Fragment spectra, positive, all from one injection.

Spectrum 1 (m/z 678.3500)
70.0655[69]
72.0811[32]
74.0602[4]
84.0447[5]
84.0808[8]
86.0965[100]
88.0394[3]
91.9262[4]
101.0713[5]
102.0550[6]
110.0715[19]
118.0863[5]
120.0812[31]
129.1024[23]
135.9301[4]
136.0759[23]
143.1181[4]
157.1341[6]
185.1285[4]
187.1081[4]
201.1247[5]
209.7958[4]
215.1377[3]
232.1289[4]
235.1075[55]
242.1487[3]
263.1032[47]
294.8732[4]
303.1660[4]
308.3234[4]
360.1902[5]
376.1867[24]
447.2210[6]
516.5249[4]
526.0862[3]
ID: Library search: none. No confident formula. By mass alone: 157.1341 C8H17N2O+, 136.0759 C8H10NO+, 129.1024 C6H13N2O+, 120.0812 C8H10N+, 118.0863 C5H12NO2+, 110.0715 C5H8N3+, 102.0550 C4H8NO2+, 86.0965 C5H12N+, 84.0808 C5H10N+, 84.0447 C4H6NO+, 72.0811 C4H10N+, 70.0655 C4H8N+. Retention 190 s.

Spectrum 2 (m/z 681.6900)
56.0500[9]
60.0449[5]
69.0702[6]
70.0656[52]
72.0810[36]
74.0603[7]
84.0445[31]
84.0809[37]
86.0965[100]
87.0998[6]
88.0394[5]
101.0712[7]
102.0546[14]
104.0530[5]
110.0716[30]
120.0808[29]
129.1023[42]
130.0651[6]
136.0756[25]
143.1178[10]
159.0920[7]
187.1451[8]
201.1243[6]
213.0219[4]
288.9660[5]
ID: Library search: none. No confident formula. By mass alone: 159.0920 C10H11N2+, 143.1178 C7H15N2O+, 136.0756 C8H10NO+, 130.0651 C9H8N+, 129.1023 C6H13N2O+, 120.0808 C8H10N+, 110.0716 C5H8N3+, 102.0546 C4H8NO2+, 101.0712 C4H9N2O+, 86.0965 C5H12N+, 84.0809 C5H10N+, 84.0445 C4H6NO+, 74.0603 C3H8NO+, 72.0810 C4H10N+, 70.0656 C4H8N+, 69.0702 C5H9+, 60.0449 C2H6NO+, 56.0500 C3H6N+. Retention 260 s.

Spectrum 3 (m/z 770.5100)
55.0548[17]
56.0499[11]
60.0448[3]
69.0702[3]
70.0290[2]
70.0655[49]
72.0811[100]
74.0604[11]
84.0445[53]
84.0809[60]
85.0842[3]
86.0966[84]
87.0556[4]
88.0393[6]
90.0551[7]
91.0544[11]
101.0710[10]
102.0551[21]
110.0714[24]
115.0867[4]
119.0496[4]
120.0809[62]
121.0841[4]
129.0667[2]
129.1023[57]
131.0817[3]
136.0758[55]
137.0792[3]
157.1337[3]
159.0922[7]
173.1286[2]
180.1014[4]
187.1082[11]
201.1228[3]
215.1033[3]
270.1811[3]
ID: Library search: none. No confident formula. By mass alone: 159.0922 C10H11N2+, 136.0758 C8H10NO+, 129.1023 C6H13N2O+, 120.0809 C8H10N+, 110.0714 C5H8N3+, 102.0551 C4H8NO2+, 101.0710 C4H9N2O+, 91.0544 C7H7+, 90.0551 C3H8NO2+, 88.0393 C3H6NO2+, 86.0966 C5H12N+, 84.0809 C5H10N+, 84.0445 C4H6NO+, 74.0604 C3H8NO+, 72.0811 C4H10N+, 70.0655 C4H8N+, 56.0499 C3H6N+, 55.0548 C4H7+. Retention 268 s.

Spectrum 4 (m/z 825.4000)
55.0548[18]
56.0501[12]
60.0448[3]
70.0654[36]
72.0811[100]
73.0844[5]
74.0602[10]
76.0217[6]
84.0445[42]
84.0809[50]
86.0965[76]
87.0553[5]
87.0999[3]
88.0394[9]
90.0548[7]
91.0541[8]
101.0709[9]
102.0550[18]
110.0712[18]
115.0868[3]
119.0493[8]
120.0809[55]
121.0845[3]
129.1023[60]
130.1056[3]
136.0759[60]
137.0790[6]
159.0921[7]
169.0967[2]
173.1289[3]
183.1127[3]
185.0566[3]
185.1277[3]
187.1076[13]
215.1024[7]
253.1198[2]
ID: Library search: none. No confident formula. By mass alone: 159.0921 C10H11N2+, 136.0759 C8H10NO+, 129.1023 C6H13N2O+, 120.0809 C8H10N+, 110.0712 C5H8N3+, 102.0550 C4H8NO2+, 101.0709 C4H9N2O+, 91.0541 C7H7+, 90.0548 C3H8NO2+, 88.0394 C3H6NO2+, 87.0553 C3H7N2O+, 86.0965 C5H12N+, 84.0809 C5H10N+, 84.0445 C4H6NO+, 74.0602 C3H8NO+, 72.0811 C4H10N+, 70.0654 C4H8N+, 56.0501 C3H6N+, 55.0548 C4H7+. Retention 270 s.

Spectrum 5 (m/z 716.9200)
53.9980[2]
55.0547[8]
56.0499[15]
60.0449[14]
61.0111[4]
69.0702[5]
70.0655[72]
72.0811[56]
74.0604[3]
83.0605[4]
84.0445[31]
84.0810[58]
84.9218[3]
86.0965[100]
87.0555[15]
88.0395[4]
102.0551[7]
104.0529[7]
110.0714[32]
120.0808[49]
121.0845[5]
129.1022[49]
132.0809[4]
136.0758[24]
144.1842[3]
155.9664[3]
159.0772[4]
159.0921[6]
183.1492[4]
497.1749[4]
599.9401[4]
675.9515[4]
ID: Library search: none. No confident formula. By mass alone: 159.0921 C10H11N2+, 136.0758 C8H10NO+, 129.1022 C6H13N2O+, 120.0808 C8H10N+, 110.0714 C5H8N3+, 102.0551 C4H8NO2+, 87.0555 C3H7N2O+, 86.0965 C5H12N+, 84.0810 C5H10N+, 84.0445 C4H6NO+, 72.0811 C4H10N+, 70.0655 C4H8N+, 60.0449 C2H6NO+, 56.0499 C3H6N+, 55.0547 C4H7+. Retention 278 s.

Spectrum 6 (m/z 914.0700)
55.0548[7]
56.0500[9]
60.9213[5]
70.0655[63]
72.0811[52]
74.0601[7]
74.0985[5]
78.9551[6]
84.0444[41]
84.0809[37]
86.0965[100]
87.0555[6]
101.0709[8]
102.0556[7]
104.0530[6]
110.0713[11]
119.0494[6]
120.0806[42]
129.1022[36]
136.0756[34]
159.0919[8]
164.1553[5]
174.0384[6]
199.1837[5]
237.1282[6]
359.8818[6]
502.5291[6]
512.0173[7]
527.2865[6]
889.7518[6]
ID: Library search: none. No confident formula. By mass alone: 159.0919 C10H11N2+, 136.0756 C8H10NO+, 129.1022 C6H13N2O+, 120.0806 C8H10N+, 110.0713 C5H8N3+, 102.0556 C4H8NO2+, 101.0709 C4H9N2O+, 87.0555 C3H7N2O+, 86.0965 C5H12N+, 84.0809 C5H10N+, 84.0444 C4H6NO+, 74.0601 C3H8NO+, 72.0811 C4H10N+, 70.0655 C4H8N+, 56.0500 C3H6N+, 55.0548 C4H7+. Retention 323 s.

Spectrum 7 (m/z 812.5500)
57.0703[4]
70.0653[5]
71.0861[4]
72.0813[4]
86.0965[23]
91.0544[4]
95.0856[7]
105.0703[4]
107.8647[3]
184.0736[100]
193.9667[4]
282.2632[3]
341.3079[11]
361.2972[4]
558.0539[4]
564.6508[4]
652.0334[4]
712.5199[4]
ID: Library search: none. No confident formula. By mass alone: 95.0856 C7H11+, 86.0965 C5H12N+, 70.0653 C4H8N+. Retention 712 s.

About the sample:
Sample origin: Mus musculus
Acquired on: Q Exactive
Extract: methanol-water (1:1)
Method: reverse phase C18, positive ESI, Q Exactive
Material: ileum
Data set: ABX 3D Mouse Plates 1-16
MassIVE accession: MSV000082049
